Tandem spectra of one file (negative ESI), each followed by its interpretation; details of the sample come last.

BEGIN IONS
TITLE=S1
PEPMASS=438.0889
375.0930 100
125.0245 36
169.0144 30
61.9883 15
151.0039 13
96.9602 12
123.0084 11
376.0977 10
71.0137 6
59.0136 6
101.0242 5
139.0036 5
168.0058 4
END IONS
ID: Small ions: 125.0245 C6H5O3-, 71.0137 C3H3O2-, 59.0136 C2H3O2-. CE 27.5.

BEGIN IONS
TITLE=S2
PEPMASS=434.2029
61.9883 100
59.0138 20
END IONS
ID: Small ions: 59.0138 C2H3O2-. Ranked ion formulas (unconfirmed): C19H32NO10-, score 0.89. CE 27.5.

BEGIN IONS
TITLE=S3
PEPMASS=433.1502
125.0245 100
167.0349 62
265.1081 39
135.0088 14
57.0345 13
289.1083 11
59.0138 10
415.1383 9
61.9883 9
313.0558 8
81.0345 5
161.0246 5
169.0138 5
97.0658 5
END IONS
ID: Ion formula probably C22H25O9-. CE 27.5.
Assigned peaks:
- 289.1083 = C16H17O5- (loss of C6H8O4)
- 265.1081 = C14H17O5- (loss of C8H8O4)
- 169.0138 = C7H5O5-
- 167.0349 = C8H7O4-
- 161.0246 = C9H5O3-
- 125.0245 = C6H5O3-
- 97.0658 = C6H9O-
- 81.0345 = C5H5O-
- 59.0138 = C2H3O2-
- 57.0345 = C3H5O-

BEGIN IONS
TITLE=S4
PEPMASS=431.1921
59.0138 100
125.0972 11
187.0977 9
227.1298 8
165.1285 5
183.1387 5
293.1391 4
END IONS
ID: C20H31O10-; most likely C20H32O10 as [M-H]-. No structure assigned. CE 27.5.
Assigned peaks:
- 293.1391 = C16H21O5- (loss of C4H10O5)
- 227.1298 = C12H19O4-
- 187.0977 = C9H15O4-
- 183.1387 = C11H19O2-
- 165.1285 = C11H17O-
- 125.0972 = C8H13O-
- 59.0138 = C2H3O2-

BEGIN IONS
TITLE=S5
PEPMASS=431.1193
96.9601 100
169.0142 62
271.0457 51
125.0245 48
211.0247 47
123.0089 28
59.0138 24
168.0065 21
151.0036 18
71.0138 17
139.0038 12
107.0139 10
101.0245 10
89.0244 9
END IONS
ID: C18H23O12-; most likely C18H24O12 as [M-H]-. No structure assigned. CE 27.5.
Assigned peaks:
- 271.0457 = C11H11O8- (loss of C7H12O4)
- 211.0247 = C9H7O6-
- 169.0142 = C7H5O5-
- 168.0065 = C7H4O5-•
- 125.0245 = C6H5O3-
- 101.0245 = C4H5O3-
- 89.0244 = C3H5O3-
- 71.0138 = C3H3O2-
- 59.0138 = C2H3O2-

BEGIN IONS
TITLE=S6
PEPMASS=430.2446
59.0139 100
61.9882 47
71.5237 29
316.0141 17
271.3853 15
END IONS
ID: Ion formula probably C21H36NO8-. CE 27.5.
Assigned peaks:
- 59.0139 = C2H3O2-

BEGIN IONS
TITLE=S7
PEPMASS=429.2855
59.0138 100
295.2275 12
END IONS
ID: C23H41O7-; most likely C23H42O7 as [M-H]-. No structure assigned. CE 27.5.
Assigned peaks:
- 295.2275 = C18H31O3- (loss of C5H10O4)
- 59.0138 = C2H3O2-

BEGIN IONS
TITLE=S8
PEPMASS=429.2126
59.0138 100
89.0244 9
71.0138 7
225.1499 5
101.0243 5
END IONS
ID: C21H33O9-; most likely C21H34O9 as [M-H]-. No structure assigned. CE 27.5.
Assigned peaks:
- 225.1499 = C13H21O3-
- 101.0243 = C4H5O3-
- 89.0244 = C3H5O3-
- 71.0138 = C3H3O2-
- 59.0138 = C2H3O2-

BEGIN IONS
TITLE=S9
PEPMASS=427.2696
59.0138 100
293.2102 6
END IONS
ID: Small ions: 59.0138 C2H3O2-. Ranked ion formulas (unconfirmed): C23H39O7-, score 0.39. CE 27.5.

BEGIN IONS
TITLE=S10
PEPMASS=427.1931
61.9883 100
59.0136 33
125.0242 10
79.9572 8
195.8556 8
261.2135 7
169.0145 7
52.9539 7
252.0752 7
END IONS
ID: Small ions: 125.0242 C6H5O3-, 59.0136 C2H3O2-. Ranked ion formulas (unconfirmed): C16H31N2O11-, score 0.42. CE 27.5.

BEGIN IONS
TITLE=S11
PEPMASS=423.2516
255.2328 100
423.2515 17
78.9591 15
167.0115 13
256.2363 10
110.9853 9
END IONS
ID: [M-H]- of C20H41O7P; a weak lead is CCCCCCCCCCCCCCCC(=O)OCC(O)COP(=O)(O)OC or something close to it. Class: Glycerophospholipids. CE 27.5.
Possible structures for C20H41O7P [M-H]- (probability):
- CCCCCCCCCCCCCCCC(=O)OCC(O)COP(=O)(O)OC 0.56
- CCCCCCCCCCCCCCCC(=O)OC(CO)COP(=O)(O)OC (in silico) 0.04
- (2-methoxy-3-phosphonooxypropyl) hexadecanoate, CCCCCCCCCCCCCCCC(=O)OCC(COP(=O)(O)O)OC 0.04
- not listed 0.36
Assigned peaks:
- 423.2515 = precursor
- 255.2328 = C16H31O2- (loss of C4H9O5P)
- 167.0115 = C4H8O5P-
- 110.9853 = CH4O4P-
- 78.9591 = O3P-

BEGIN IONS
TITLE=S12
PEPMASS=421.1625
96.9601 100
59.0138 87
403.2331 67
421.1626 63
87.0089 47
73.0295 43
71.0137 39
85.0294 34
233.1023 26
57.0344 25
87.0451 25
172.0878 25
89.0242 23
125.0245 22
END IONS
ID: Small ions: 172.0878 C10H10N3-, 125.0245 C6H5O3-, 89.0242 C3H5O3-, 87.0451 C4H7O2-, 87.0089 C3H3O3-, 85.0294 C4H5O2-, 73.0295 C3H5O2-, 71.0137 C3H3O2-, 59.0138 C2H3O2-, 57.0344 C3H5O-. CE 27.5.

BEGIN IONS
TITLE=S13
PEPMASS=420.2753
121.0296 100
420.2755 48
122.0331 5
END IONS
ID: Ion formula probably C24H38NO5-. CE 27.5.
Assigned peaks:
- 420.2755 = precursor
- 121.0296 = C7H5O2-

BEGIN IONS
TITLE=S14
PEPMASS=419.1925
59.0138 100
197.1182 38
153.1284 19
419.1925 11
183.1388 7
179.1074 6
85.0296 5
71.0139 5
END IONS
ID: A weak lead: FA 11:2;O ester of glucose, C17H28O8, [M+CH3COO]-. CE 27.5.
Assigned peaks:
- 419.1925 = precursor
- 197.1182 = C11H17O3-
- 183.1388 = C11H19O2-
- 179.1074 = C11H15O2-
- 153.1284 = C10H17O-
- 85.0296 = C4H5O2-
- 71.0139 = C3H3O2-
- 59.0138 = C2H3O2-

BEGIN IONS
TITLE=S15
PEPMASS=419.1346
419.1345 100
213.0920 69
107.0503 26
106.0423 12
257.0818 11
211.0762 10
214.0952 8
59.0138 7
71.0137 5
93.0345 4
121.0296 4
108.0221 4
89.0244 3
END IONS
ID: [M-H]- of C21H24O9; a weak lead is O=C(O)c1c(O)cccc1CCc1ccc(OC2OC(CO)C(O)C(O)C2O)cc1 or something close to it. Class: Stilbenes. CE 27.5.
Possible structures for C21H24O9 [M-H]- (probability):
- O=C(O)c1c(O)cccc1CCc1ccc(OC2OC(CO)C(O)C(O)C2O)cc1 0.64
- not listed 0.36
Assigned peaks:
- 419.1345 = precursor
- 257.0818 = C15H13O4- (loss of C6H10O5)
- 213.0920 = C14H13O2-
- 211.0762 = C14H11O2-
- 121.0296 = C7H5O2-
- 107.0503 = C7H7O-
- 106.0423 = C7H6O-•
- 93.0345 = C6H5O-
- 89.0244 = C3H5O3-
- 71.0137 = C3H3O2-
- 59.0138 = C2H3O2-

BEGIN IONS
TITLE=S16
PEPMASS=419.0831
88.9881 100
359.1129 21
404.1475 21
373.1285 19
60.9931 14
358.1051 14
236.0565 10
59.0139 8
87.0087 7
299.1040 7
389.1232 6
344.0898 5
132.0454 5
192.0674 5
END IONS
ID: Ion formula probably C16H19O13-. CE 27.5.
Assigned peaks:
- 88.9881 = C2HO4-
- 87.0087 = C3H3O3-
- 60.9931 = CHO3-
- 59.0139 = C2H3O2-

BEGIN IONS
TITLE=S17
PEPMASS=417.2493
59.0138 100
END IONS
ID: C21H37O8-; most likely C21H38O8 as [M-H]-. No structure assigned. CE 27.5.
Assigned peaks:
- 59.0138 = C2H3O2-

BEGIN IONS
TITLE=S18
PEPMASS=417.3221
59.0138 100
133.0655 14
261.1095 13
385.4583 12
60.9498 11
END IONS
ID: C23H45O6-; most likely C23H46O6 as [M-H]-. No structure assigned. CE 27.5.
Assigned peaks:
- 133.0655 = C9H9O-
- 59.0138 = C2H3O2-

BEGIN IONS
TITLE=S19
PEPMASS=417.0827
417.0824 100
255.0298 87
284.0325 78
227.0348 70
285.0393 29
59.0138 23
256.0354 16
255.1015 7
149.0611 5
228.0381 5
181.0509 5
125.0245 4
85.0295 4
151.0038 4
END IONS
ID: Likely Juglanin, O=c1c(OC2OC(CO)C(O)C2O)c(-c2ccc(O)cc2)oc2cc(O)cc(O)c12 or a close isomer (C20H18O10, [M-H]-). Class: Flavonoids. CE 27.5.
Possible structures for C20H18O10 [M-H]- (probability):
- Juglanin, O=c1c(OC2OC(CO)C(O)C2O)c(-c2ccc(O)cc2)oc2cc(O)cc(O)c12 0.20
- Kaempferol-3-O-arabinoside, O=c1c(OC2OCC(O)C(O)C2O)c(-c2ccc(O)cc2)oc2cc(O)cc(O)c12 0.14
- not listed 0.66
Assigned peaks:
- 417.0824 = precursor
- 284.0325 = C15H8O6-•
- 227.0348 = C13H7O4- (loss of C7H10O6)
- 181.0509 = C9H9O4-
- 149.0611 = C9H9O2-
- 125.0245 = C6H5O3-
- 85.0295 = C4H5O2-
- 59.0138 = C2H3O2-

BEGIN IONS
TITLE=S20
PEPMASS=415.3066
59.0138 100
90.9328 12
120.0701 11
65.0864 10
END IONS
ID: C23H43O6-; most likely C23H44O6 as [M-H]-. No structure assigned. CE 27.5.
Assigned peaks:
- 59.0138 = C2H3O2-

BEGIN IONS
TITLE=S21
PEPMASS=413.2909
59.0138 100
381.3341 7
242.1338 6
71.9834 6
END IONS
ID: C23H41O6-; most likely C23H42O6 as [M-H]-. No structure assigned. CE 27.5.
Assigned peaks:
- 59.0138 = C2H3O2-

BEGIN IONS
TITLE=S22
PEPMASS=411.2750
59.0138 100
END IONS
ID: C23H39O6-; most likely C23H40O6 as [M-H]-. No structure assigned. CE 27.5.
Assigned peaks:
- 59.0138 = C2H3O2-

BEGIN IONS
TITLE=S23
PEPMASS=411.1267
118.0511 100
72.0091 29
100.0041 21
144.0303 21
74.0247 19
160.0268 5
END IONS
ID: Likely N6-Threonylcarbamoyladenosine, CC(O)C(NC(=O)Nc1ncnc2c1ncn2C1OC(CO)C(O)C1O)C(=O)O (C15H20N6O8, [M-H]-). Class: Purine nucleosides. CE 27.5.
Possible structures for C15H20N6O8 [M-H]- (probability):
- N6-Threonylcarbamoyladenosine, CC(O)C(NC(=O)Nc1ncnc2c1ncn2C1OC(CO)C(O)C1O)C(=O)O 0.86
- not listed 0.14
Assigned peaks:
- 144.0303 = C5H6NO4- (*C(=O)NC(C(=O)O)C(C)O)
- 118.0511 = C4H8NO3- (*NC(C(=O)O)C(C)O)
- 100.0041 = C3H2NO3-
- 74.0247 = C2H4NO2- glycinate
- 72.0091 = C2H2NO2-

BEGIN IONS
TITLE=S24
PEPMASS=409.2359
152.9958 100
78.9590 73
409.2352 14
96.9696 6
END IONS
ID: Probably LPA 16:0, C19H39O7P, as [M-H]-. CE 27.5.
Assigned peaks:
- 409.2352 = precursor
- 152.9958 = C3H6O5P-
- 96.9696 = H2O4P-
- 78.9590 = O3P-

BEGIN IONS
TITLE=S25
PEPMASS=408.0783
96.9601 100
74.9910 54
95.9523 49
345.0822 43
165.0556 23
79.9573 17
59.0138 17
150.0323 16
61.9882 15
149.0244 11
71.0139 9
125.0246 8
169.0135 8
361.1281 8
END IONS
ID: Small ions: 125.0246 C6H5O3-, 71.0139 C3H3O2-, 59.0138 C2H3O2-. CE 27.5.

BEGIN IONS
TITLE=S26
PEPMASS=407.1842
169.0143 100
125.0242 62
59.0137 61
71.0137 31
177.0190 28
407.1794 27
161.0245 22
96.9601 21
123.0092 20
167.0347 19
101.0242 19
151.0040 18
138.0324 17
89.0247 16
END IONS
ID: Ranked ion formulas (unconfirmed): C18H32O8P-, score 0.73. The first would be C18H33O8P as [M-H]-. Assuming C18H32O8P-: main product ions: 177.0190 C9H5O4-, 169.0143 C7H5O5-, 167.0347 C8H7O4-, 161.0245 C9H5O3-, 125.0242 C6H5O3-, 101.0242 C4H5O3-, 89.0247 C3H5O3-, 71.0137 C3H3O2-, 59.0137 C2H3O2-. CE 27.5.

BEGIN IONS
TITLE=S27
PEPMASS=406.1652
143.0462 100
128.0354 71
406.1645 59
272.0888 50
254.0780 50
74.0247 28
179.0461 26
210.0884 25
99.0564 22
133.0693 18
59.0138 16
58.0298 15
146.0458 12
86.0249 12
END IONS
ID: [M-H]- of C16H29N3O7S; a weak lead is CCCCCC(O)SCC(NC(=O)CCC(N)C(=O)O)C(=O)NCC(=O)O or something close to it. Class: Carboxylic acids and derivatives. CE 27.5.
Assigned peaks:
- 406.1645 = precursor
- 272.0888 = C10H14N3O6- (loss of C6H14OS)
- 254.0780 = C10H12N3O5- (loss of C6H16O2S)
- 210.0884 = C9H12N3O3- (loss of C7H16O4S)
- 179.0461 = C8H7N2O3-
- 146.0458 = C5H8NO4-
- 143.0462 = C5H7N2O3-
- 133.0693 = C6H13OS-
- 128.0354 = C5H6NO3-
- 99.0564 = C4H7N2O-
- 86.0249 = C3H4NO2-
- 74.0247 = C2H4NO2-
- 59.0138 = C2H3O2-
- 58.0298 = C2H4NO-

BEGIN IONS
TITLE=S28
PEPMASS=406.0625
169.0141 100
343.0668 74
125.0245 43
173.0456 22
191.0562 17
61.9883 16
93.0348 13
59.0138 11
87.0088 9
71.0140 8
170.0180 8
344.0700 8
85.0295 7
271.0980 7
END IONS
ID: Small ions: 125.0245 C6H5O3-, 93.0348 C6H5O-, 87.0088 C3H3O3-, 85.0295 C4H5O2-, 71.0140 C3H3O2-, 59.0138 C2H3O2-. CE 27.5.

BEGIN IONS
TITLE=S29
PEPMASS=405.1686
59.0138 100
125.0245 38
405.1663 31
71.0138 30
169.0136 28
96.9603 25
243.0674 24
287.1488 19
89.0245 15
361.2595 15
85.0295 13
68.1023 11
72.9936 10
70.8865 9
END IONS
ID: Small ions: 125.0245 C6H5O3-, 89.0245 C3H5O3-, 85.0295 C4H5O2-, 72.9936 C2HO3-, 71.0138 C3H3O2-, 59.0138 C2H3O2-. CE 27.5.

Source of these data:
Source given for the study: Calliandra haematocephala
Acquired on: Q Exactive
Study: Reference metabolome of Calliandra haematocephala, several tissues, redundant spectra removed
